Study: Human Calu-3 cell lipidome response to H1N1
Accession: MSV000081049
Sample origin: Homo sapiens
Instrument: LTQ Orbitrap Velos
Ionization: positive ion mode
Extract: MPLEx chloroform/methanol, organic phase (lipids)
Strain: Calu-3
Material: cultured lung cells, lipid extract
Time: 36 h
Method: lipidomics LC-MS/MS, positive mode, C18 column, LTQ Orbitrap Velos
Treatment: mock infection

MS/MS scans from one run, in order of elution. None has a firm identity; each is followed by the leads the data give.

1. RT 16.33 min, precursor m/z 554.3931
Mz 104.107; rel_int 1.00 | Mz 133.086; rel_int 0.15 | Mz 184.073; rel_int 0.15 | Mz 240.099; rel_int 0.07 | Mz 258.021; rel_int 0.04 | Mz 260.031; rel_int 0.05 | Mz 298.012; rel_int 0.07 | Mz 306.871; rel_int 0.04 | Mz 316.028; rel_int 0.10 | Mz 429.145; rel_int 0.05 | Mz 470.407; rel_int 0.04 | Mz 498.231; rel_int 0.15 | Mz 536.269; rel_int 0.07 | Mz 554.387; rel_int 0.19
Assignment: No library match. No formula scored well. Fragments with one fitting formula: 133.086 C6H13O3+, 104.107 C5H14NO+. Possible markers: 133.086 (polyethylene glycol unit), 104.107 (choline).

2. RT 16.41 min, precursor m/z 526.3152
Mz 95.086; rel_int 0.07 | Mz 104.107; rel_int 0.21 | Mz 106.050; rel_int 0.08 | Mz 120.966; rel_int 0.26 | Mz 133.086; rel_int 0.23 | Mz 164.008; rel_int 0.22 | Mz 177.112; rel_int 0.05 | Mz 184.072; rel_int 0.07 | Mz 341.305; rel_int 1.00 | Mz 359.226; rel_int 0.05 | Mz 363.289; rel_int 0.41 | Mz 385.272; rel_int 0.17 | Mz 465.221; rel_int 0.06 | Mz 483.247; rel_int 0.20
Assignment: A weak lead: LPS 18:0, C24H48NO9P, [M+H]+. Estimated probability 0.53.
Peak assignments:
- 385.272 = C18H42O6P+
- 363.289 = C23H39O3+
- 341.305 = C21H41O3+
- 184.072 = C5H15NO4P+
- 177.112 = C8H17O4+
- 133.086 = C6H13O3+
- 106.050 = C3H8NO3+
- 104.107 = C5H14NO+
- 95.086 = C7H11+

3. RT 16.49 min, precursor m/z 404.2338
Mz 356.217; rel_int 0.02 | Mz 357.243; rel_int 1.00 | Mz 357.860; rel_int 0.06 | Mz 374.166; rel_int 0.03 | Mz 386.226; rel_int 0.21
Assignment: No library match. Candidate ion formulas, none certain: C22H31FN3O3+ (72% of fragment height).

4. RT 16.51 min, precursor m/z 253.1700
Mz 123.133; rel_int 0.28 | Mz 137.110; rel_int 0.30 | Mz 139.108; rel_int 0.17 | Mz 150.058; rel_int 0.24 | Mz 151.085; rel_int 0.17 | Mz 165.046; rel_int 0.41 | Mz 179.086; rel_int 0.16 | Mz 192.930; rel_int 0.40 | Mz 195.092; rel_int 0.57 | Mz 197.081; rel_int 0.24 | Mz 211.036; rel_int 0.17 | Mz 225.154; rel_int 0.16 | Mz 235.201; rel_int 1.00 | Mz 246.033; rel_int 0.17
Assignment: The ion is C17H21N2+. This scan alone may not settle the call.

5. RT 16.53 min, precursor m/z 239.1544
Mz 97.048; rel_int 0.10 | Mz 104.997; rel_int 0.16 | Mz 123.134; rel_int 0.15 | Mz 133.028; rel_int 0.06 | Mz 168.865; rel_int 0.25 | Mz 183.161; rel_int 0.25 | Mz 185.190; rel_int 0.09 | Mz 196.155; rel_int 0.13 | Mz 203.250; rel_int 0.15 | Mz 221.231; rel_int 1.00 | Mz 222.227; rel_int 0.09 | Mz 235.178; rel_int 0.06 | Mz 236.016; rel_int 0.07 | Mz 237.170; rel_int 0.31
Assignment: The ion is C16H19N2+. This scan alone may not settle the call. Much of the strong signal is not assigned to this ion.

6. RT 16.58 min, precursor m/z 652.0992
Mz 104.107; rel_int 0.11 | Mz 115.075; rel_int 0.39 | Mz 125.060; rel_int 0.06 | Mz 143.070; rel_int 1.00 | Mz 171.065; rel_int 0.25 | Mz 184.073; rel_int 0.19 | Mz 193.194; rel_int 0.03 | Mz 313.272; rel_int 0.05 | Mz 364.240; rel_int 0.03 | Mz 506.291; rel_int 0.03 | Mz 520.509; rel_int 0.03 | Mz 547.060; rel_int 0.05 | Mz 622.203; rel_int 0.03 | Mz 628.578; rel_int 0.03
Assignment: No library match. No formula scored well. Fragments with one fitting formula: 125.060 C7H9O2+, 115.075 C6H11O2+, 104.107 C5H14NO+.

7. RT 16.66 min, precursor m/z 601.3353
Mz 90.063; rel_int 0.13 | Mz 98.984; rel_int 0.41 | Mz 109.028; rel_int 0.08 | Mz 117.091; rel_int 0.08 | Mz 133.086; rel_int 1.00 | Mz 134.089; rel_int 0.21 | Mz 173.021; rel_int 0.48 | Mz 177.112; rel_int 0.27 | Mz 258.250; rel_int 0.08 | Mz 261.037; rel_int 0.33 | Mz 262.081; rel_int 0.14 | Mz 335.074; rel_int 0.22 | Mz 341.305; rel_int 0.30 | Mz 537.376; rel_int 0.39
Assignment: A weak lead: LPI 18:0, C27H53O12P, [M+H]+. This ion alone may not settle the call. Estimated probability 0.69.
Peak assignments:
- 341.305 = C21H41O3+
- 335.074 = C9H20O11P+
- 261.037 = C6H14O9P+
- 177.112 = C8H17O4+
- 173.021 = C3H10O6P+
- 133.086 = C6H13O3+
- 117.091 = C6H13O2+
- 109.028 = C6H5O2+
- 98.984 = H4O4P+

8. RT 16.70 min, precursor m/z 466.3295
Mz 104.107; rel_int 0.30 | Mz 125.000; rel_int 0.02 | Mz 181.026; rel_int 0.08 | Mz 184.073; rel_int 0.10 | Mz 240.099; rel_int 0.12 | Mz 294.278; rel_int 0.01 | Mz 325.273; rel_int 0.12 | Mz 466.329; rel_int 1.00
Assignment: C23H49NO6P+; most likely C23H48NO6P as [M+H]+. No structure assigned. Estimated probability 0.98.
Peak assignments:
- 466.329 = C23H49NO6P+ (precursor)
- 325.273 = C20H37O3+
- 240.099 = C8H19NO5P+
- 184.073 = C5H15NO4P+
- 181.026 = C5H10O5P+
- 125.000 = C2H6O4P+
- 104.107 = C5H14NO+

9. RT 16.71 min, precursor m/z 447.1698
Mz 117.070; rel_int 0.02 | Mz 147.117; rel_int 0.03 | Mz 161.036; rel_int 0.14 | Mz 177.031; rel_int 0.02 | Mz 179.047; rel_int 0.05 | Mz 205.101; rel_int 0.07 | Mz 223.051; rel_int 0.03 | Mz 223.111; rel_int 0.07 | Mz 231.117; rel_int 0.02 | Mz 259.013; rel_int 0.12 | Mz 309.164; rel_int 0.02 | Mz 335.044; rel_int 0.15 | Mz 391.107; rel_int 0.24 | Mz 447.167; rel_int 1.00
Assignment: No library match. No formula scored well. Mass differences fit C4H8 to 391.107. Fragments with one fitting formula: 147.117 C11H15+, 117.070 C9H9+.

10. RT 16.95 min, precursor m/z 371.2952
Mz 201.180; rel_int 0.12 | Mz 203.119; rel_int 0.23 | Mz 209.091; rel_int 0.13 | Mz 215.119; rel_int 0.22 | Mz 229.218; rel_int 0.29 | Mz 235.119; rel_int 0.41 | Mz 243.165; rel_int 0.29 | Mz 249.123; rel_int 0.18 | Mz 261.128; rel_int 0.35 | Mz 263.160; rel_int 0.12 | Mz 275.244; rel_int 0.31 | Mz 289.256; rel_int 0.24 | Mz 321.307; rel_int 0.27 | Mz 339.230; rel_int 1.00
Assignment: The ion is C25H39O2+. This scan alone may not settle the call. Much of the strong signal is not assigned to this ion.

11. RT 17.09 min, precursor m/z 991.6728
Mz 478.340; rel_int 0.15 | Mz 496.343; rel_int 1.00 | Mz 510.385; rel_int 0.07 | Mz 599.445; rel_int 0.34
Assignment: The ion is C48H101N2O14P2+. This scan alone may not settle the call. Estimated probability 0.97.
Peak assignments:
- 599.445 = C29H63N2O10+
- 496.343 = C31H46NO4+

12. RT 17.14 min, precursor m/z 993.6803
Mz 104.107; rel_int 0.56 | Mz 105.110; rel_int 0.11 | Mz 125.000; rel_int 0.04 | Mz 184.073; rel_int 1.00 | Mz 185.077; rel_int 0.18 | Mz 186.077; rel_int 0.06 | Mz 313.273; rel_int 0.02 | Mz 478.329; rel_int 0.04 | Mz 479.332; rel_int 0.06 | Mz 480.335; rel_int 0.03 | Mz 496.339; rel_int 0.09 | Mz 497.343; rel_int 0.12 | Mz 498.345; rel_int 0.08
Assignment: The ion is C48H101N2O14P2+. What was isolated is the M+2 isotope of that ion. Estimated probability 0.92.

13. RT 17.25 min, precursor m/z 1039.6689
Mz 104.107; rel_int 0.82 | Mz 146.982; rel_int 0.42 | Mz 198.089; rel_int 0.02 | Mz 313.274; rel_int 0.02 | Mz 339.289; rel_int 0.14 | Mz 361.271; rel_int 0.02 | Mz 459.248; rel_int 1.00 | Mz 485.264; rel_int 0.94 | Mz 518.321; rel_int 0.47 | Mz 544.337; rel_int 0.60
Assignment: A weak lead: LPC 18:2, C26H50NO7P, [2M+H]+. This ion alone may not settle the call. Estimated probability 0.53.
Peak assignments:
- 339.289 = C21H39O3+
- 104.107 = C5H14NO+

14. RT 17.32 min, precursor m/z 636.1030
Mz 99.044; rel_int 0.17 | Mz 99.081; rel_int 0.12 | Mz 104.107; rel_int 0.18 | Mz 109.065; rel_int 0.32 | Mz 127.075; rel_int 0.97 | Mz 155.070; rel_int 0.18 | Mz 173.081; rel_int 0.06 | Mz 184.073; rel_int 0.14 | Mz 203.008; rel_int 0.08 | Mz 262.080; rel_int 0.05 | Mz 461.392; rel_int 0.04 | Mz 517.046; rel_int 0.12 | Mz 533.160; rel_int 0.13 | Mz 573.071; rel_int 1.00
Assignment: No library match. No formula scored well. Fragments with one fitting formula: 127.075 C7H11O2+, 109.065 C7H9O+, 104.107 C5H14NO+, 99.081 C6H11O+, 99.044 C5H7O2+. Possible markers: 104.107 (choline).

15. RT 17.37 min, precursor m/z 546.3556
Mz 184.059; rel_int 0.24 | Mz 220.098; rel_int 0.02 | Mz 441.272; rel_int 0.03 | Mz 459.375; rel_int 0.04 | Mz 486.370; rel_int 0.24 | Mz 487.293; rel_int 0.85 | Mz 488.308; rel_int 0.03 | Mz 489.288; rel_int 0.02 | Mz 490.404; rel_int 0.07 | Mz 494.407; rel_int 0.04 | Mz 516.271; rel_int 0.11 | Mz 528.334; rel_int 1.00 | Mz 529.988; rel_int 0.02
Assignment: The ion is C28H53NO7P+. This scan alone may not settle the call. Much of the strong signal is not assigned to this ion.
